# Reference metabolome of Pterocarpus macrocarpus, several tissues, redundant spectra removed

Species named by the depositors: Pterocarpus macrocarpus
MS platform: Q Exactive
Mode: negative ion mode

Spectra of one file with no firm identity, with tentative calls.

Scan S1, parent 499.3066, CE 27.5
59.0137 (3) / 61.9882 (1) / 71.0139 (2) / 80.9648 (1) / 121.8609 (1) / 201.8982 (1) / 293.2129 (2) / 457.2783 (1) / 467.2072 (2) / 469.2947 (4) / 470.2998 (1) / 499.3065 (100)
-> Best ion formula, uncertain: C30H43O6-.

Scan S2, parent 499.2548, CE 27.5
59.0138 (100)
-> Low-mass fragments fit 59.0138 C2H3O2-. Formula candidates: C25H39O10- (score 0.89, explains 100%). Top candidate: [M-H]- of C25H40O10.

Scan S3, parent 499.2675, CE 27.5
59.0138 (66) = C2H3O2- / 78.9589 (10) = O3P- / 152.9958 (12) = C3H6O5P- / 245.0424 (6) / 271.2278 (100) = C16H31O3- / 272.2318 (10) / 499.2654 (28) = C22H44O10P- (precursor)
-> A weak lead: LPG 16:0;O, C22H45O10P, [M-H]-.

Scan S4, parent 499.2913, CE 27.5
59.0138 (100) = C2H3O2- / 71.0140 (4) = C3H3O2- / 101.0242 (3) / 113.0245 (5) = C5H5O3- / 277.2171 (87) = C18H29O2- / 278.2207 (7)
-> Best ion formula, uncertain: C26H43O9-.

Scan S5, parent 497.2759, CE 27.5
59.0139 (100) = C2H3O2- / 61.9883 (6) / 71.0139 (29) = C3H3O2- / 73.0295 (10) = C3H5O2- / 78.9591 (19) / 85.0295 (10) = C4H5O2- / 87.0089 (5) = C3H3O3- / 89.0246 (9) = C3H5O3- / 99.0091 (6) = C4H3O3- / 101.0246 (19) = C4H5O3- / 112.9885 (5) = C4HO4- / 113.0245 (11) = C5H5O3- / 119.0348 (4) = C4H7O4- / 135.0455 (7) = C8H7O2- / 152.9959 (28) / 161.0454 (6) = C6H9O5- / 163.0403 (3) / 179.0351 (4) / 455.2646 (4) / 497.2703 (27)
-> Best ion formula, uncertain: C26H41O9-.

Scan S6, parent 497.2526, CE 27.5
59.0138 (12) = C2H3O2- / 71.0502 (6) = C4H7O- / 78.9589 (6) = O3P- / 152.9957 (11) = C3H6O5P- / 197.1910 (13) = C13H25O- / 223.2068 (7) = C15H27O- / 225.2223 (21) = C15H29O- / 269.2122 (100) = C16H29O3- / 270.2152 (5)
-> A weak lead: LPG 16:1;O, C22H43O10P, [M-H]-.

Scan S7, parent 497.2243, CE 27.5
59.0138 (70) = C2H3O2- / 71.0138 (71) = C3H3O2- / 73.0295 (17) = C3H5O2- / 83.0138 (10) = C4H3O2- / 85.0297 (18) = C4H5O2- / 87.0088 (10) = C3H3O3- / 89.0245 (59) = C3H5O3- / 97.0296 (7) = C5H5O2- / 99.0087 (7) = C4H3O3- / 101.0245 (42) = C4H5O3- / 113.0244 (18) = C5H5O3- / 125.0242 (10) = C6H5O3- / 128.0719 (29) / 131.0354 (19) = C5H7O4- / 135.0454 (8) = C8H7O2- / 149.0457 (22) = C5H9O5- / 161.0451 (9) = C6H9O5- / 293.0883 (11) = C11H17O9- / 305.1599 (16) / 437.2028 (100) = C19H33O11- (loss of C2H4O2) / 438.2082 (12) / 497.2277 (11) = C21H37O13- (precursor)
-> Likely formula C19H34O11 ([M+CH3COO]-, ion C21H37O13-).

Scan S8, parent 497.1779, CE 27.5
59.0138 (27) = C2H3O2- / 71.0138 (13) = C3H3O2- / 120.0456 (14) = C7H6NO- / 122.0613 (28) = C7H8NO- / 124.0769 (34) = C7H10NO- / 128.0717 (17) = C6H10NO2- / 148.0405 (74) = C8H6NO2- / 150.0561 (25) = C8H8NO2- / 166.0509 (17) = C8H8NO3- / 201.1132 (19) = C10H17O4- / 215.1184 (25) / 225.0667 (26) = C13H9N2O2- / 227.1188 (33) = C14H15N2O- / 240.0902 (31) = C14H12N2O2-• / 243.1132 (18) / 255.1135 (55) / 273.1243 (85) = C15H17N2O3- / 299.1036 (20) = C16H15N2O4- / 317.1139 (100) / 335.1249 (38) = C16H19N2O6- / 479.1662 (69) / 497.1734 (17) = C22H29N2O11- (precursor)
-> Likely formula C22H30N2O11 ([M-H]-, ion C22H29N2O11-).
